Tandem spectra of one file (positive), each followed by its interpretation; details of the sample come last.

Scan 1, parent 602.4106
89.0600 160 C4H9O2+ / 133.0858 130 C6H13O3+ / 171.1382 999 C10H19O2+
172.1414 90 / 177.1127 34 / 585.3842 39
602.4115 54 C28H60NO12+ precursor
[M+NH4]+ of C28H56O12; best candidate, uncertain: CCCCCCCC(=O)OCCOCCOCCOCCOCCOCCOCCOCCOCCOCCO. Estimated probability 0.59. It comes off at 1097 s.
Chance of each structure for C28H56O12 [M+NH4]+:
- CCCCCCCC(=O)OCCOCCOCCOCCOCCOCCOCCOCCOCCOCCO: 0.59
- CCCCC(CC)C(=O)OCCOCCOCCOCCOCCOCCOCCOCCOCCOCCO: 0.19
- other: 0.22

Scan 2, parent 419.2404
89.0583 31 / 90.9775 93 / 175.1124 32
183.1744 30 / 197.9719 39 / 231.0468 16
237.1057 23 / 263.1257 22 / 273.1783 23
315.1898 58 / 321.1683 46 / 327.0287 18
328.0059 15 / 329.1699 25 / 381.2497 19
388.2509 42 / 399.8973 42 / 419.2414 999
Best ion formula, uncertain: C22H36NaO6+. It comes off at 1059 s.

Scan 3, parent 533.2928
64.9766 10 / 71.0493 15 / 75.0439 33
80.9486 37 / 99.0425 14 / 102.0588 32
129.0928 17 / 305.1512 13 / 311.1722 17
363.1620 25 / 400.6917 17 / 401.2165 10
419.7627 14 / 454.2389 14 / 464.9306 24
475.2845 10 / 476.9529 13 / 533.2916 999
By mass alone: 75.0439 C3H7O2+, 71.0493 C4H7O+. It comes off at 1081 s.

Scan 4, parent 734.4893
80.9463 59 / 82.9443 39 / 89.0605 233 C4H9O2+
90.0615 73 / 133.0868 102 C6H13O3+ / 145.1221 49 C8H17O2+
171.1375 999 C10H19O2+ / 177.1091 70 / 191.1308 37
221.1387 102 C10H21O5+ / 226.9456 54 / 265.1610 44
327.2006 50 C14H31O8+ / 600.8485 43 / 717.4576 102
718.4622 68 / 718.5015 40 / 734.4909 440 C34H72NO15+ precursor
[M+NH4]+ of C34H68O15; best candidate, uncertain: CCCCCCCC(=O)OCCOCCOCCOCCOCCOCCOCCOCCOCCOCCOCCOCCOCCO. This scan alone may not settle the call. Estimated probability 0.69. It comes off at 1108 s.
Chance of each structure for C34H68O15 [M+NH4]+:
- CCCCCCCC(=O)OCCOCCOCCOCCOCCOCCOCCOCCOCCOCCOCCOCCOCCO: 0.69
- CCCCC(CC)C(=O)OCCOCCOCCOCCOCCOCCOCCOCCOCCOCCOCCOCCOCCO: 0.03
- other: 0.28

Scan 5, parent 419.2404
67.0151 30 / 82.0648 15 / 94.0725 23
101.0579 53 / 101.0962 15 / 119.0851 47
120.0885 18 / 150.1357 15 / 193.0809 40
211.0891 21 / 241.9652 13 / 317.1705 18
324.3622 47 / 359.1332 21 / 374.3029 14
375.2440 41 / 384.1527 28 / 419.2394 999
By mass alone: 119.0851 C9H11+, 101.0962 C6H13O+, 82.0648 C5H8N+. It comes off at 1089 s.

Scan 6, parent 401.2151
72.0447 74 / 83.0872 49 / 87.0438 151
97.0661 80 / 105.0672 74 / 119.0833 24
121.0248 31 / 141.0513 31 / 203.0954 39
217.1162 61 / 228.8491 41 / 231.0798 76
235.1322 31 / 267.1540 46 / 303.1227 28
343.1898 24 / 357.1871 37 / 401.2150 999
By mass alone: 87.0438 C4H7O2+, 72.0447 C3H6NO+. It comes off at 1059 s.

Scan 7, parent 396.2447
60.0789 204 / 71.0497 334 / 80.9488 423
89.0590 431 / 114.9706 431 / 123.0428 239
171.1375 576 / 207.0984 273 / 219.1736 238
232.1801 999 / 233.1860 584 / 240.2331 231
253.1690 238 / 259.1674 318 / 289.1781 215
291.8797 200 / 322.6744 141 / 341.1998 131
By mass alone: 89.0590 C4H9O2+, 71.0497 C4H7O+. Commonly read as 89.0590 (polyethylene glycol unit), though other structures fit. It comes off at 1111 s.

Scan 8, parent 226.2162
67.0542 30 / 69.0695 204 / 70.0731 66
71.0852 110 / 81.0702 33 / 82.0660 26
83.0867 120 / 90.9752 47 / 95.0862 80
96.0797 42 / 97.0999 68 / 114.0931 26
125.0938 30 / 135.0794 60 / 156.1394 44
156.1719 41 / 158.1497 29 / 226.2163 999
C14H28NO+; most likely C14H27NO as [M+H]+. No structure assigned. It comes off at 1079 s.

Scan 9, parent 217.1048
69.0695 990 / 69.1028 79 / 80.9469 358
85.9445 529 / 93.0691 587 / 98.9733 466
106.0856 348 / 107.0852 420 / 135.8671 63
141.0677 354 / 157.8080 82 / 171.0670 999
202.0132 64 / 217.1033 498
By mass alone: 107.0852 C8H11+, 106.0856 C4H12NO2+, 93.0691 C7H9+, 69.0695 C5H9+. It comes off at 1092 s.

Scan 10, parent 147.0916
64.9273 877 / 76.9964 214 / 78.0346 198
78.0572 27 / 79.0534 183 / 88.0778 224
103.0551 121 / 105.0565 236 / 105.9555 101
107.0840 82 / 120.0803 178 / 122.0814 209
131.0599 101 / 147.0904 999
C9H11N2+; most likely C9H10N2 as [M+H]+. No structure assigned. It comes off at 1106 s.

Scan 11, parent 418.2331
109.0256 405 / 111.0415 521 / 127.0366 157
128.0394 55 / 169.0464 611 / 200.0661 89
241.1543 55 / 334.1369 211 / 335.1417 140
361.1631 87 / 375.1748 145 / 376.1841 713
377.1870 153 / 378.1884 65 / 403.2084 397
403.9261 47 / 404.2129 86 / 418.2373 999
Tentative formulas, best first: C18H38NNaO6P+ 0.09. It comes off at 1108 s.

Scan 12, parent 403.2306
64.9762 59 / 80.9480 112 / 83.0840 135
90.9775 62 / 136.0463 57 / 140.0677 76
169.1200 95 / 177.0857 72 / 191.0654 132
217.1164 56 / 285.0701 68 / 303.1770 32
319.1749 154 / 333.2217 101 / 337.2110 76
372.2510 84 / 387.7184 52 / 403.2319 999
Best ion formula, uncertain: C24H35O3S+. This scan alone may not settle the call. It comes off at 1111 s.

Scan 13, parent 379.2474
69.0689 35 / 71.0480 47 / 83.0496 49 C5H7O+
101.0593 33 / 138.0899 57 / 142.0254 34
163.1118 188 C11H15O+ / 164.1124 52 / 171.1378 999 C10H19O2+
219.1746 221 C15H23O+ / 249.1420 34 / 267.1202 40
323.1851 95 C18H27O5+ (C4H8 lost) / 323.2402 34
Best ion formula, uncertain: C22H35O5+. Estimated probability 0.88. It comes off at 1070 s.

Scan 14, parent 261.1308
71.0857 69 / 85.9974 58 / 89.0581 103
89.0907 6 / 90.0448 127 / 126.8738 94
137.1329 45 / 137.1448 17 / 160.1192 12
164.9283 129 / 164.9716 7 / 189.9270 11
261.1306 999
Best ion formula, uncertain: C10H22NaO6+. It comes off at 1111 s.

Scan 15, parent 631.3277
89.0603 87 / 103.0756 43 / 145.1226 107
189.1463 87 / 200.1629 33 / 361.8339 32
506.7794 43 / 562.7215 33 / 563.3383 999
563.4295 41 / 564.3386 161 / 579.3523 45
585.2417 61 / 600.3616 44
By mass alone: 145.1226 C8H17O2+, 89.0603 C4H9O2+. It comes off at 1097 s.

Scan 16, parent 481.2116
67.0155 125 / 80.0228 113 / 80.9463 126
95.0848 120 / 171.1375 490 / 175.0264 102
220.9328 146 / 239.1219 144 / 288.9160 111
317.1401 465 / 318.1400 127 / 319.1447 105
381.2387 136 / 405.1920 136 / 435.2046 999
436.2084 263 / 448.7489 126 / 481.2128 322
Mass differences fit CH2O2 to 435.2046. By mass alone: 95.0848 C7H11+. It comes off at 1076 s.

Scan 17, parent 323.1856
71.0490 180 C4H7O+ / 83.0486 138 C5H7O+ / 84.0803 48
91.0533 40 / 107.0491 49 C7H7O+ / 119.0487 48 C8H7O+
147.0798 45 C10H11O+ / 149.0586 56 / 150.0651 40
161.0823 73 / 163.1112 999 C11H15O+ / 164.1139 119
204.1429 38 / 233.0689 37 / 241.0671 32
277.0972 34 / 323.1827 158 C18H27O5+ precursor
Best ion formula, uncertain: C18H27O5+. Estimated probability 0.60. It comes off at 1067 s.
Chance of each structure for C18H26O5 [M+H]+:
- CC(C)(C)c1cc(CCC(=O)OCC2(CO)COC2)ccc1O (in silico): 0.14
- other: 0.86

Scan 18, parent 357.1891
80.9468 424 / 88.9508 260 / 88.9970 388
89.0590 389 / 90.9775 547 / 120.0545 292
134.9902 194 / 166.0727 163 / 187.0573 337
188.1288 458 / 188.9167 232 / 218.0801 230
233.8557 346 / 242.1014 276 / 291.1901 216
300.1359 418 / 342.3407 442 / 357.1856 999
By mass alone: 89.0590 C4H9O2+. Commonly read as 89.0590 (polyethylene glycol unit), though other structures fit. It comes off at 1054 s.

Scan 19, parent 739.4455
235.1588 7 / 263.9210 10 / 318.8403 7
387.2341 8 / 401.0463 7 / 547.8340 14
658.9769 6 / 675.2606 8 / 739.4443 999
Composition C34H68NaO15+; not identified further. This ion alone may not settle the call. It comes off at 1108 s.

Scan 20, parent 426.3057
89.0594 110 C4H9O2+ / 171.1382 999 C10H19O2+ / 172.1409 101
[M+NH4]+ of C20H40O8; best candidate, uncertain: CCCCCCCC(=O)OCCOCCOCCOCCOCCOCCO. Likely class: Fatty Acyls. Estimated probability 0.51. It comes off at 1078 s.
Chance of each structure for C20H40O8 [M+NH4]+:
- CCCCCCCC(=O)OCCOCCOCCOCCOCCOCCO: 0.51
- other: 0.49

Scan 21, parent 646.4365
87.0441 30 / 89.0600 97 C4H9O2+ / 133.0858 139 C6H13O3+
171.1376 999 C10H19O2+ / 172.1419 165 / 177.1116 105 C8H17O4+
629.4109 145 C30H61O13+ (NH3 lost) / 630.4166 53 / 635.1940 31
646.4369 163 C30H64NO13+ precursor
[M+NH4]+ of C30H60O13, probably CCCCCCCC(=O)OCCOCCOCCOCCOCCOCCOCCOCCOCCOCCOCCO. Likely class: Fatty Acyls. Estimated probability 0.71. It comes off at 1100 s.
Chance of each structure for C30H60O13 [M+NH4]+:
- CCCCCCCC(=O)OCCOCCOCCOCCOCCOCCOCCOCCOCCOCCOCCO: 0.71
- CCCCC(CC)C(=O)OCCOCCOCCOCCOCCOCCOCCOCCOCCOCCOCCO: 0.07
- other: 0.22

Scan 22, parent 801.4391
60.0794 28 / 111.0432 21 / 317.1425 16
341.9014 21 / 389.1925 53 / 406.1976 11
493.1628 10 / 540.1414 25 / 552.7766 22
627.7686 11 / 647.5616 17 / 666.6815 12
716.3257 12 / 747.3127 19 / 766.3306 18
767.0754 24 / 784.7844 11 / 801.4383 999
Best ion formula, uncertain: C42H66NaO13+. It comes off at 1073 s.

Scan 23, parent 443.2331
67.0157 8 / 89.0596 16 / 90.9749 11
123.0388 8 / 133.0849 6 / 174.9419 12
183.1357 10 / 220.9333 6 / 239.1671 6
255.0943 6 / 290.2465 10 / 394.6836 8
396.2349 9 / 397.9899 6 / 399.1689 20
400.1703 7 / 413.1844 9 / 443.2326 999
Composition C28H31N2O3+; not identified further. It comes off at 1110 s.

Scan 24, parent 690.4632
87.0434 104 C4H7O2+ / 89.0601 272 C4H9O2+ / 117.0896 48
133.0855 181 C6H13O3+ / 147.1002 36 / 171.1381 999 C10H19O2+
172.1413 33 / 173.1443 41 / 177.1115 38
178.1211 32 / 215.1639 43 C12H23O3+ / 216.1681 32
265.1658 47 C12H25O6+ / 303.2156 86 C16H31O5+ / 480.3188 32
673.4357 205 C32H65O14+ (NH3 lost) / 674.4406 153 / 690.4623 259 C32H68NO14+ precursor
[M+NH4]+ of C32H64O14, probably CCCCCCCC(=O)OCCOCCOCCOCCOCCOCCOCCOCCOCCOCCOCCOCCO. Estimated probability 0.74. It comes off at 1105 s.
Chance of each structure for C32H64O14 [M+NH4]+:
- CCCCCCCC(=O)OCCOCCOCCOCCOCCOCCOCCOCCOCCOCCOCCOCCO: 0.74
- other: 0.26

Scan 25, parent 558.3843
89.0601 118 C4H9O2+ / 133.0856 115 C6H13O3+ / 171.1378 999 C10H19O2+
171.1919 32 / 172.1414 108 / 177.1123 50 C8H17O4+
541.3543 45
[M+NH4]+ of C26H52O11, probably CCCCCCCC(=O)OCCOCCOCCOCCOCCOCCOCCOCCOCCO. Estimated probability 0.74. It comes off at 1092 s.
Chance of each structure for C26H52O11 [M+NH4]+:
- CCCCCCCC(=O)OCCOCCOCCOCCOCCOCCOCCOCCOCCO: 0.74
- CCCCC(CC)C(=O)OCCOCCOCCOCCOCCOCCOCCOCCOCCO: 0.05
- other: 0.21

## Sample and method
Sample origin: Homo sapiens
Acquired on: 6540 Q-TOF LC/MS
Time: 16 h
Treatment: IL-12/IL-18 plus anti-CD3/CD28
Material: MAIT cells (CD161+ TCR Va7.2+), intracellular extract
Data set: Metabolomics Workbench ST001653 - GNPS Mucosal-Associated-Invariant-T (MAIT) cells stimulated with IL-12/IL-12, anti-CD3/CD28 or both for 16 hours
